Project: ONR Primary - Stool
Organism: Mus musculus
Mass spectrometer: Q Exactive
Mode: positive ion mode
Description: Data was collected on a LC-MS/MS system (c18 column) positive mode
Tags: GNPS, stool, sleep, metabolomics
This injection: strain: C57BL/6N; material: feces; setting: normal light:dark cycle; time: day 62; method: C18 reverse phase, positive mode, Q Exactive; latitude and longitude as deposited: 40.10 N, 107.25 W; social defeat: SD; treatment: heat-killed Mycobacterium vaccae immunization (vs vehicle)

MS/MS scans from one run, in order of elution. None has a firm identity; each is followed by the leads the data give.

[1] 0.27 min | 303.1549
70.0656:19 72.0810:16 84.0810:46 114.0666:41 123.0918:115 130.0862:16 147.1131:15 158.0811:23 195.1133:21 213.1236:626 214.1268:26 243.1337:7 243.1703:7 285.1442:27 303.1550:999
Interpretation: Best ion formula, uncertain: C13H23N2O6+. A better scan would help confirm this.
Fragment ions: 84.0810 = C5H10N+; 123.0918 = C7H11N2+ (C6H12O6 lost); 213.1236 = C10H17N2O3+ (C3H6O3 lost); 285.1442 = C13H21N2O5+ (H2O lost); 303.1550 = C13H23N2O6+ (precursor)
Possible structures for C13H22N2O6 [M+H]+ (probability): Palythinol, COC1=C(NC(C)CO)CC(O)(CO)CC1=NCC(=O)O 0.10; COC1=C(NCCO)CC(O)(CO)CC1=[N+](C)CC(=O)[O-] 0.04; not listed 0.86

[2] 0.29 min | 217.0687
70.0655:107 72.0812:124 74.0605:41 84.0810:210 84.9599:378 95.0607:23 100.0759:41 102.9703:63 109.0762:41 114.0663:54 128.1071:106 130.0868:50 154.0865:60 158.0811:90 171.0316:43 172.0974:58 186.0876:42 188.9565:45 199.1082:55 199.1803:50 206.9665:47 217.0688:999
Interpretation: Fragments with one fitting formula: 114.0663 C4H8N3O+, 109.0762 C6H9N2+, 95.0607 C5H7N2+, 74.0605 C3H8NO+, 70.0655 C4H8N+. Commonly read as 70.0655 (proline immonium), though other structures fit.

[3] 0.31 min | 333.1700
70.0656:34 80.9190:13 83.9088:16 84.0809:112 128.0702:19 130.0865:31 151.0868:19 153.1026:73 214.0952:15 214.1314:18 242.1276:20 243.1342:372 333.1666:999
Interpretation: Fragments with one fitting formula: 153.1026 C8H13N2O+, 151.0868 C8H11N2O+, 130.0865 C6H12NO2+, 84.0809 C5H10N+, 70.0656 C4H8N+. Commonly read as 84.0809 (lysine or pipecolate immonium), though other structures fit.

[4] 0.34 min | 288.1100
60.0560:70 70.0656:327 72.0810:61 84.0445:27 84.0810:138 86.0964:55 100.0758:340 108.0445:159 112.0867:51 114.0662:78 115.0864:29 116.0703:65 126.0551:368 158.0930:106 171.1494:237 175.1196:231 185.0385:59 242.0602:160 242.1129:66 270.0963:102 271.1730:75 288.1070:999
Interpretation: Ranked ion formulas (unconfirmed): C11H19N3O4P+, score 0.71. The first would be C11H18N3O4P as [M+H]+. Assuming C11H19N3O4P+: fragments: 171.1494 C9H19N2O+, 115.0864 C5H11N2O+, 114.0662 C4H8N3O+, 112.0867 C5H10N3+, 108.0445 C6H6NO+, 100.0758 C5H10NO+, 86.0964 C5H12N+, 84.0810 C5H10N+, 84.0445 C4H6NO+, 72.0810 C4H10N+, 70.0656 C4H8N+.

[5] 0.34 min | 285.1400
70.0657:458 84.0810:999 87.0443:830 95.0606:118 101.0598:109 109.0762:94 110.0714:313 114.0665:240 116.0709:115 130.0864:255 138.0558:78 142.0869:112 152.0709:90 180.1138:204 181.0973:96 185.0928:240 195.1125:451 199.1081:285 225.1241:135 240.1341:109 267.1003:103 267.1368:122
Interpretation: Fragments with one fitting formula: 152.0709 C8H10NO2+, 142.0869 C7H12NO2+, 138.0558 C7H8NO2+, 130.0864 C6H12NO2+, 116.0709 C5H10NO2+, 110.0714 C5H8N3+, 109.0762 C6H9N2+, 95.0606 C5H7N2+, 84.0810 C5H10N+, 70.0657 C4H8N+. Commonly read as 110.0714 (histidine immonium), 84.0810 (lysine or pipecolate immonium), 70.0657 (proline immonium), though other structures fit.

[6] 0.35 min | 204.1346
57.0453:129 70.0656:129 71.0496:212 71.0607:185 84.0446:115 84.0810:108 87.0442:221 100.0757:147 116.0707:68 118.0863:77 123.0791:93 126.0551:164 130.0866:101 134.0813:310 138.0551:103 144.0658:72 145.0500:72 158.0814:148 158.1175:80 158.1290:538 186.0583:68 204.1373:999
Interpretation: Mass differences fit CH2O2 to 158.1290. Ranked ion formulas (unconfirmed): C8H18N3O3+, score 0.83. The first would be C8H17N3O3 as [M+H]+. Assuming C8H18N3O3+: fragments: 158.1290 C7H16N3O+, 158.0814 C7H12NO3+, 144.0658 C6H10NO3+, 134.0813 C5H12NO3+, 130.0866 C6H12NO2+, 126.0551 C6H8NO2+, 118.0863 C5H12NO2+, 116.0707 C5H10NO2+, 100.0757 C5H10NO+, 87.0442 C4H7O2+, 84.0810 C5H10N+, 84.0446 C4H6NO+, 71.0607 C3H7N2+, 71.0496 C4H7O+, 70.0656 C4H8N+, 57.0453 C2H5N2+.

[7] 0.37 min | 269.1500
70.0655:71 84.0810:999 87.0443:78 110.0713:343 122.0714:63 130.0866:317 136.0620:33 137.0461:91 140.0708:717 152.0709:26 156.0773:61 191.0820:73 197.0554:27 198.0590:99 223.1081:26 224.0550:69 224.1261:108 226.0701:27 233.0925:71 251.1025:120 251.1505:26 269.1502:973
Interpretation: Fragments with one fitting formula: 140.0708 C7H10NO2+, 130.0866 C6H12NO2+, 122.0714 C6H8N3+, 110.0713 C5H8N3+, 87.0443 C4H7O2+, 84.0810 C5H10N+, 70.0655 C4H8N+. Commonly read as 110.0713 (histidine immonium), 84.0810 (lysine or pipecolate immonium), though other structures fit.

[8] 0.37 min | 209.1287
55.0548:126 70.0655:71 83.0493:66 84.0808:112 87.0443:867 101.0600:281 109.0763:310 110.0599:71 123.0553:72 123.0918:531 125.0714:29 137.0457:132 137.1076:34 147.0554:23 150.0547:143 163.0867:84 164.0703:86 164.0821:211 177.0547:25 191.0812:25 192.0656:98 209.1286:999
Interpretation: Best ion formula, uncertain: C11H17N2O2+.
Fragment ions: 55.0548 = C4H7+ (C7H10N2O2 lost); 70.0655 = C4H8N+ (C7H9NO2 lost); 83.0493 = C5H7O+ (C6H10N2O lost); 84.0808 = C5H10N+ (C6H7NO2 lost); 87.0443 = C4H7O2+ (C7H10N2 lost); 101.0600 = C5H9O2+ (C6H8N2 lost); 109.0763 = C6H9N2+ (C5H8O2 lost); 110.0599 = C6H8NO+ (C5H9NO lost); 123.0553 = C6H7N2O+ (C5H10O lost); 123.0918 = C7H11N2+ (C4H6O2 lost); 150.0547 = C8H8NO2+ (C3H9N lost); 163.0867 = C9H11N2O+ (C2H6O lost); 164.0703 = C9H10NO2+ (C2H7N lost); 209.1286 = C11H17N2O2+ (precursor)

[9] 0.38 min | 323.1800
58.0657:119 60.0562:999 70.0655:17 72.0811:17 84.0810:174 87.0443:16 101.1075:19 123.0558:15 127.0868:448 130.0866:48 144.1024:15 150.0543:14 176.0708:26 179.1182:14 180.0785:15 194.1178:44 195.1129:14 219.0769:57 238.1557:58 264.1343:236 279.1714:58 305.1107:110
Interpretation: Fragments with one fitting formula: 127.0868 C6H11N2O+, 84.0810 C5H10N+, 58.0657 C3H8N+. Commonly read as 84.0810 (lysine or pipecolate immonium), though other structures fit.

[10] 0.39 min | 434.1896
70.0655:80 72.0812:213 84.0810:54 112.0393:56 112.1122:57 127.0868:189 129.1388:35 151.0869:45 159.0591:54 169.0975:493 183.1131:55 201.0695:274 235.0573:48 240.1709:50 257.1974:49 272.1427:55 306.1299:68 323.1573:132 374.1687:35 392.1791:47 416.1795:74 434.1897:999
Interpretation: C17H32N5O4S2+; most likely C17H31N5O4S2 as [M+H]+. No structure assigned. Class: Carboxylic acids and derivatives.
Fragment ions: 70.0655 = C4H8N+; 72.0812 = C4H10N+; 84.0810 = C5H10N+; 112.0393 = C5H6NO2+; 112.1122 = C7H14N+; 127.0868 = C6H11N2O+; 129.1388 = C7H17N2+; 151.0869 = C8H11N2O+; 159.0591 = C6H11N2OS+; 169.0975 = C8H13N2O2+; 183.1131 = C9H15N2O2+; 240.1709 = C12H22N3O2+ (C5H10N2O2S2 lost); 257.1974 = C12H25N4O2+ (C5H7NO2S2 lost); 272.1427 = C12H22N3O2S+ (C5H10N2O2S lost); 306.1299 = C12H24N3O2S2+ (C5H8N2O2 lost); 323.1573 = C12H27N4O2S2+ (C5H5NO2 lost); 374.1687 = C15H28N5O2S2+ (C2H4O2 lost); 392.1791 = C15H30N5O3S2+ (C2H2O lost); 416.1795 = C17H30N5O3S2+ (H2O lost); 434.1897 = C17H32N5O4S2+ (precursor)

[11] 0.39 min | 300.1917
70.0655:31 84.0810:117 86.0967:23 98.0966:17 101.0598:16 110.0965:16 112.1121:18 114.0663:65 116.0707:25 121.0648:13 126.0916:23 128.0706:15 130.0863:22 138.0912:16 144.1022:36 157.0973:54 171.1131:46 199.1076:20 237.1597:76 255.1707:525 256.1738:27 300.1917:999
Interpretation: Best ion formula, uncertain: C14H26N3O4+. A better scan would help confirm this.
Fragment ions: 70.0655 = C4H8N+; 84.0810 = C5H10N+; 86.0967 = C5H12N+; 114.0663 = C4H8N3O+ (C10H18O3 lost); 116.0707 = C5H10NO2+ (C9H16N2O2 lost); 126.0916 = C7H12NO+ (C7H14N2O3 lost); 130.0863 = C6H12NO2+ (C8H14N2O2 lost); 144.1022 = C7H14NO2+ (C7H12N2O2 lost); 157.0973 = C7H13N2O2+ (C7H13NO2 lost); 171.1131 = C8H15N2O2+ (C6H11NO2 lost); 237.1597 = C13H21N2O2+ (CH5NO2 lost); 255.1707 = C13H23N2O3+ (CH3NO lost); 300.1917 = C14H26N3O4+ (precursor)

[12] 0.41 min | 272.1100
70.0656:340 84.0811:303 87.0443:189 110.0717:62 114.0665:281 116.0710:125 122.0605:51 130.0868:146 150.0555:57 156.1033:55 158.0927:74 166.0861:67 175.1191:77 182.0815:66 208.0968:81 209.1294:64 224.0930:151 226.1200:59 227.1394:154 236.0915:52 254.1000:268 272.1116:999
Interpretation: Best ion formula, uncertain: C10H19NNaO6+. This ion alone may not settle the call.
Fragment ions: 70.0656 = C4H8N+; 84.0811 = C5H10N+ (C5H9NaO6 lost); 87.0443 = C4H7O2+ (C6H12NNaO4 lost); 116.0710 = C5H10NO2+ (C5H9NaO4 lost); 122.0605 = C7H8NO+ (C3H11NaO5 lost); 130.0868 = C6H12NO2+ (C4H7NaO4 lost); 150.0555 = C8H8NO2+ (C2H11NaO4 lost); 166.0861 = C9H12NO2+ (CH7NaO4 lost); 182.0815 = C9H12NO3+ (CH7NaO3 lost); 254.1000 = C10H17NNaO5+ (H2O lost); 272.1116 = C10H19NNaO6+ (precursor)

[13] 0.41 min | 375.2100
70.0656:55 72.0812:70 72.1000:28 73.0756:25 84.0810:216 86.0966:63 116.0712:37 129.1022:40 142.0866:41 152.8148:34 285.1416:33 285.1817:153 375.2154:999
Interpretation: Fragments with one fitting formula: 142.0866 C7H12NO2+, 116.0712 C5H10NO2+, 86.0966 C5H12N+, 84.0810 C5H10N+, 73.0756 C3H9N2+, 72.0812 C4H10N+, 70.0656 C4H8N+. Commonly read as 86.0966 (leucine or isoleucine immonium), 84.0810 (lysine or pipecolate immonium), 70.0656 (proline immonium), though other structures fit.

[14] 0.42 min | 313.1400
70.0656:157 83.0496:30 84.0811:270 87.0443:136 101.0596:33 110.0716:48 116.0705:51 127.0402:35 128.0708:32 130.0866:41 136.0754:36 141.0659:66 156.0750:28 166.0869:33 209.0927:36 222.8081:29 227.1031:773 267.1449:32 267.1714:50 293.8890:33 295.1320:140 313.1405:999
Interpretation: Best ion formula, uncertain: C14H21N2O6+.
Fragment ions: 70.0656 = C4H8N+; 84.0811 = C5H10N+; 87.0443 = C4H7O2+; 101.0596 = C5H9O2+; 116.0705 = C5H10NO2+ (C9H11NO4 lost); 128.0708 = C6H10NO2+ (C8H11NO4 lost); 130.0866 = C6H12NO2+ (C8H9NO4 lost); 136.0754 = C8H10NO+ (C6H11NO5 lost); 141.0659 = C6H9N2O2+ (C8H12O4 lost); 166.0869 = C9H12NO2+ (C5H9NO4 lost); 209.0927 = C10H13N2O3+ (C4H8O3 lost); 227.1031 = C10H15N2O4+ (C4H6O2 lost); 313.1405 = C14H21N2O6+ (precursor)

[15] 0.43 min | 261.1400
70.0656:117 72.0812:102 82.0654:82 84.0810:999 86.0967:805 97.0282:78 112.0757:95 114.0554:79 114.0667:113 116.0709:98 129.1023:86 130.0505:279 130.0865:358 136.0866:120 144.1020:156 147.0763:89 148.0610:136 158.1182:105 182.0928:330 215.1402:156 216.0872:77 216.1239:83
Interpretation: Fragments with one fitting formula: 158.1182 C8H16NO2+, 144.1020 C7H14NO2+, 130.0865 C6H12NO2+, 129.1023 C6H13N2O+, 116.0709 C5H10NO2+, 114.0554 C5H8NO2+, 86.0967 C5H12N+, 84.0810 C5H10N+, 82.0654 C5H8N+, 72.0812 C4H10N+, 70.0656 C4H8N+. Commonly read as 86.0967 (leucine or isoleucine immonium), 84.0810 (lysine or pipecolate immonium), though other structures fit.

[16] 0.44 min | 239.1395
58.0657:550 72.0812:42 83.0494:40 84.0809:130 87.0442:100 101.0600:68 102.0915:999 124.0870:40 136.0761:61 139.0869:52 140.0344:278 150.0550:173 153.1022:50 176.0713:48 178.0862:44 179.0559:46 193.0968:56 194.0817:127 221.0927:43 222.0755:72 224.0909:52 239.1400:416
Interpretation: C12H19N2O3+; most likely C12H18N2O3 as [M+H]+. No structure assigned. A better scan would help confirm this.
Fragment ions: 58.0657 = C3H8N+ (C9H11NO3 lost); 72.0812 = C4H10N+ (C8H9NO3 lost); 83.0494 = C5H7O+ (C7H12N2O2 lost); 84.0809 = C5H10N+ (C7H9NO3 lost); 87.0442 = C4H7O2+ (C8H12N2O lost); 101.0600 = C5H9O2+ (C7H10N2O lost); 102.0915 = C5H12NO+ (C7H7NO2 lost); 136.0761 = C8H10NO+ (C4H9NO2 lost); 139.0869 = C7H11N2O+ (C5H8O2 lost); 140.0344 = C6H6NO3+ (C6H13N lost); 150.0550 = C8H8NO2+ (C4H11NO lost); 153.1022 = C8H13N2O+ (C4H6O2 lost); 176.0713 = C10H10NO2+ (C2H9NO lost); 178.0862 = C10H12NO2+ (C2H7NO lost); 193.0968 = C10H13N2O2+ (C2H6O lost); 194.0817 = C10H12NO3+ (C2H7N lost); 239.1400 = C12H19N2O3+ (precursor)

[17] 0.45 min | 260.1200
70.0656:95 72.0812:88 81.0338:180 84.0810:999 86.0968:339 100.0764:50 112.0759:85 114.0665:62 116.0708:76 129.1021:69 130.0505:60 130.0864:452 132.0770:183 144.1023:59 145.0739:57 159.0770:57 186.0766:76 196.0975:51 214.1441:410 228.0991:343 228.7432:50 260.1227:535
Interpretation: Fragments with one fitting formula: 130.0864 C6H12NO2+, 116.0708 C5H10NO2+, 70.0656 C4H8N+.

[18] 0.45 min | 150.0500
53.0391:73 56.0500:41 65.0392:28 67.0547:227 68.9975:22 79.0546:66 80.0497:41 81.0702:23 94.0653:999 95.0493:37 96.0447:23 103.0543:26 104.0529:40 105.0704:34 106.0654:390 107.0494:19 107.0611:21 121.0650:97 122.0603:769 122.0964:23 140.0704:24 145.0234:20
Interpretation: Fragments with one fitting formula: 79.0546 C6H7+.

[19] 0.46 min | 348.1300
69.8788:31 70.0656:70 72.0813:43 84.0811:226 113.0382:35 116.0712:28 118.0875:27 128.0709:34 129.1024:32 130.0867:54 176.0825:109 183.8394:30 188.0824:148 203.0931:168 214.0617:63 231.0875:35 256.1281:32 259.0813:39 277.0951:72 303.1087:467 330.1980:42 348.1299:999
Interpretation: Best ion formula, uncertain: C15H18N5O5+.
Fragment ions: 70.0656 = C4H8N+; 72.0813 = C4H10N+; 84.0811 = C5H10N+; 113.0382 = C9H5+; 116.0712 = C5H10NO2+; 128.0709 = C6H10NO2+; 129.1024 = C6H13N2O+; 130.0867 = C6H12NO2+; 176.0825 = C9H10N3O+ (C6H8N2O4 lost); 188.0824 = C10H10N3O+ (C5H8N2O4 lost); 203.0931 = C10H11N4O+ (C5H7NO4 lost); 214.0617 = C11H8N3O2+ (C4H10N2O3 lost); 231.0875 = C11H11N4O2+ (C4H7NO3 lost); 303.1087 = C14H15N4O4+ (CH3NO lost); 348.1299 = C15H18N5O5+ (precursor)

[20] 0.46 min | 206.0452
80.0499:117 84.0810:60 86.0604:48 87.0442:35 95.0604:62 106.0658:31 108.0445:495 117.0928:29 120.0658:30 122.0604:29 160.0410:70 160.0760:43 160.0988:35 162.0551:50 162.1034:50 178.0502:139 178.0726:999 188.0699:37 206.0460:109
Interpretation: The ion is C10H8NO4+. A better scan would help confirm this.

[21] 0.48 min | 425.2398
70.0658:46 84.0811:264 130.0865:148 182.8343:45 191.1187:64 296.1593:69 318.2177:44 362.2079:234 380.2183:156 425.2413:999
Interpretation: C20H33N4O6+; most likely C20H32N4O6 as [M+H]+. No structure assigned.
Fragment ions: 70.0658 = C4H8N+; 84.0811 = C5H10N+; 130.0865 = C6H12NO2+; 191.1187 = C11H15N2O+; 296.1593 = C14H22N3O4+ (C6H11NO2 lost); 318.2177 = C18H28N3O2+ (C2H5NO4 lost); 362.2079 = C19H28N3O4+ (CH5NO2 lost); 380.2183 = C19H30N3O5+ (CH3NO lost); 425.2413 = C20H33N4O6+ (precursor)

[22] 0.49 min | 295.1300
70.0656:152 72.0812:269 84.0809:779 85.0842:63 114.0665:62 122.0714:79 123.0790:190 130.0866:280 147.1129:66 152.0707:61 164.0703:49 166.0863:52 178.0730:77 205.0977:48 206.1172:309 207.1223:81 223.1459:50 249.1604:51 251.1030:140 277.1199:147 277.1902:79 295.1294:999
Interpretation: C14H19N2O5+; most likely C14H18N2O5 as [M+H]+. No structure assigned.
Fragment ions: 70.0656 = C4H8N+; 72.0812 = C4H10N+; 84.0809 = C5H10N+; 130.0866 = C6H12NO2+ (C8H7NO3 lost); 147.1129 = C6H15N2O2+ (C8H4O3 lost); 152.0707 = C8H10NO2+ (C6H9NO3 lost); 164.0703 = C9H10NO2+ (C5H9NO3 lost); 166.0863 = C9H12NO2+ (C5H7NO3 lost); 205.0977 = C11H13N2O2+ (C3H6O3 lost); 206.1172 = C12H16NO2+ (C2H3NO3 lost); 251.1030 = C12H15N2O4+ (C2H4O lost); 277.1199 = C14H17N2O4+ (H2O lost); 295.1294 = C14H19N2O5+ (precursor)
Possible structures for C14H18N2O5 [M+H]+ (probability): 2-[(5-amino-1-carboxypentyl)carbamoyl]benzoic acid, NCCCCC(NC(=O)c1ccccc1C(=O)O)C(=O)O 0.33; 2-[[(5S)-5-amino-5-carboxypentyl]carbamoyl]benzoic acid, NC(CCCCNC(=O)c1ccccc1C(=O)O)C(=O)O 0.08; not listed 0.59
